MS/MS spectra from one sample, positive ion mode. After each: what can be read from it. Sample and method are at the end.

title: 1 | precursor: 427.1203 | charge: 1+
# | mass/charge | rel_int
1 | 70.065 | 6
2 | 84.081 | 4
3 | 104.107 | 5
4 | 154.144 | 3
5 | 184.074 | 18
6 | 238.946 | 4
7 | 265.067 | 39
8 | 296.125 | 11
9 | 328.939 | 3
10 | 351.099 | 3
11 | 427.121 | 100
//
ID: Precursor loses C6H10O5 to 265.067. By mass alone: 104.107 C5H14NO+, 84.081 C5H10N+, 70.065 C4H8N+. Often a marker: 70.065 (proline immonium); isomers are possible. RT 0.4 min.

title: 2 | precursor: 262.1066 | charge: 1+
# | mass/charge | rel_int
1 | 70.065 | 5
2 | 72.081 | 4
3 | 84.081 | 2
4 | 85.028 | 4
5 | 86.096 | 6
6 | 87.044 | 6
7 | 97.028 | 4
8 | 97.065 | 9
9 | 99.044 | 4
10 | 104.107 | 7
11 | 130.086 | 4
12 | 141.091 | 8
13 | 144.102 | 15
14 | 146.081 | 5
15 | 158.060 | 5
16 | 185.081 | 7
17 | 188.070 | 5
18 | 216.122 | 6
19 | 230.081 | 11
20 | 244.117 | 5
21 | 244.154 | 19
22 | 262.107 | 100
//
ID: Tentative composition C14H16NO4+. RT 0.4 min.
Fragment ions: m/z 70.065 C4H8N+; m/z 72.081 C4H10N+; m/z 84.081 C5H10N+; m/z 85.028 C4H5O2+; m/z 87.044 C4H7O2+; m/z 97.028 C5H5O2+; m/z 97.065 C6H9O+; m/z 99.044 C5H7O2+; m/z 130.086 C6H12NO2+; m/z 141.091 C8H13O2+; m/z 146.081 C6H12NO3+; m/z 158.060 C10H8NO+; m/z 185.081 C9H13O4+ (C5H3N lost); m/z 188.070 C11H10NO2+ (C3H6O2 lost); m/z 230.081 C13H12NO3+ (CH4O lost); m/z 262.107 precursor

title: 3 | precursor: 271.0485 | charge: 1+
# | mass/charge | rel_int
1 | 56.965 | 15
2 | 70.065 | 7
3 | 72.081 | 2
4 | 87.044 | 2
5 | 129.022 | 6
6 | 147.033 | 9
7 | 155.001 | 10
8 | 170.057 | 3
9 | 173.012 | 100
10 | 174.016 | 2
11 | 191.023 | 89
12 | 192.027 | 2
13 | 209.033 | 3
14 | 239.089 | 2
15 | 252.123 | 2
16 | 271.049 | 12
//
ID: Likely metal adduct ion. RT 0.4 min.

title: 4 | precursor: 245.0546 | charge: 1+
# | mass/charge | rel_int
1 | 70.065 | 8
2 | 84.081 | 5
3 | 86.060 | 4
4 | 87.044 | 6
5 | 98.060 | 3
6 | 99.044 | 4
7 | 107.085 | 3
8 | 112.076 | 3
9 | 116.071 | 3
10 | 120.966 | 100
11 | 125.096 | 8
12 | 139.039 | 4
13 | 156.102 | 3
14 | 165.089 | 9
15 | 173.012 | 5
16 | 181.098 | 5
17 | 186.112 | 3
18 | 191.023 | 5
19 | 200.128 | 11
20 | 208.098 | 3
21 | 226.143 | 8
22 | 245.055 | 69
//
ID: By mass alone: 87.044 C4H7O2+, 70.065 C4H8N+. RT 0.4 min.

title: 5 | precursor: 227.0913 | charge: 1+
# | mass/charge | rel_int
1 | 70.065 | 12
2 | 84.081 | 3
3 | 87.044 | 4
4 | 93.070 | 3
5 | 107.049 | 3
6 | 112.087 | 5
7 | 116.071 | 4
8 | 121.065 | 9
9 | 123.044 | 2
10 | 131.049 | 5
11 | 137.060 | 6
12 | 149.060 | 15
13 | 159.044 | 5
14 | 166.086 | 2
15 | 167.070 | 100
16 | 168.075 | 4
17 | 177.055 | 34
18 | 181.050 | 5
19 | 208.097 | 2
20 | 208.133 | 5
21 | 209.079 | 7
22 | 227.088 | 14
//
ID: Precursor loses C2H4O2 to 167.070. By mass alone: 121.065 C8H9O+, 70.065 C4H8N+. RT 0.5 min.

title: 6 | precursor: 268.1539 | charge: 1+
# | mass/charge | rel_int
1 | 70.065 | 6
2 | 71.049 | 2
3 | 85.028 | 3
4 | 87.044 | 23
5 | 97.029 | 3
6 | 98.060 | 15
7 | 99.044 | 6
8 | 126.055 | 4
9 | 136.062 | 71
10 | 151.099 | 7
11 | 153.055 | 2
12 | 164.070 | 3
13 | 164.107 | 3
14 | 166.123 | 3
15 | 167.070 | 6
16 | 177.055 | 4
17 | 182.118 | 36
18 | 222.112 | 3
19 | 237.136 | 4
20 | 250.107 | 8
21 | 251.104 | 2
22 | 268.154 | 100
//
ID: Tentative composition C14H22NO4+. RT 0.5 min.

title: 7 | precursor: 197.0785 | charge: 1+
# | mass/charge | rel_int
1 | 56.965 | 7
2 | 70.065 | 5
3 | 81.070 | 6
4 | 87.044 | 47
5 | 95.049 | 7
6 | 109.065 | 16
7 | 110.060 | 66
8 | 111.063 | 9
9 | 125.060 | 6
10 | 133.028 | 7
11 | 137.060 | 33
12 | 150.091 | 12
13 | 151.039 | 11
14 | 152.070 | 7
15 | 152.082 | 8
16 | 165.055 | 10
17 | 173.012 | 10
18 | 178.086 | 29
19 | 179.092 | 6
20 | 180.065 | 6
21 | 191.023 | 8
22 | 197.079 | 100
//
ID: Tentative composition C8H14NaO4+. The call may need more than this one scan. RT 0.5 min.

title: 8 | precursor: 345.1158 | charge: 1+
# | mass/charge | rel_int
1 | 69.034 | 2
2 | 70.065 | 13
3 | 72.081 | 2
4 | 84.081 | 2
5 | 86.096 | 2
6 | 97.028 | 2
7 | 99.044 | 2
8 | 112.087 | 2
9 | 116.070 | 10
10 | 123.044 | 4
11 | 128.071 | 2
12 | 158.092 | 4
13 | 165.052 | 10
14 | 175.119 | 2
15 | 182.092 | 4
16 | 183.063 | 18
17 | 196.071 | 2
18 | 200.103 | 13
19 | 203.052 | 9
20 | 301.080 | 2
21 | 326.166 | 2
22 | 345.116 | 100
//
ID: Precursor loses C6H10O5 to 183.063, C6H12O6 to 165.052. By mass alone: 158.092 C6H12N3O2+, 128.071 C6H10NO2+, 123.044 C7H7O2+, 116.070 C5H10NO2+, 112.087 C5H10N3+, 99.044 C5H7O2+, 97.028 C5H5O2+, 86.096 C5H12N+, 84.081 C5H10N+, 72.081 C4H10N+, 70.065 C4H8N+, 69.034 C4H5O+. Often a marker: 70.065 (proline immonium); isomers are possible. RT 0.5 min.

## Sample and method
Mass spectrometer: Q Exactive
Run type: blank
Method: C18 RP-UHPLC Q Exactive positive
Study: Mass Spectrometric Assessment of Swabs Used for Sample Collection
Tags: Swab, metabolomics, GNPS, feces
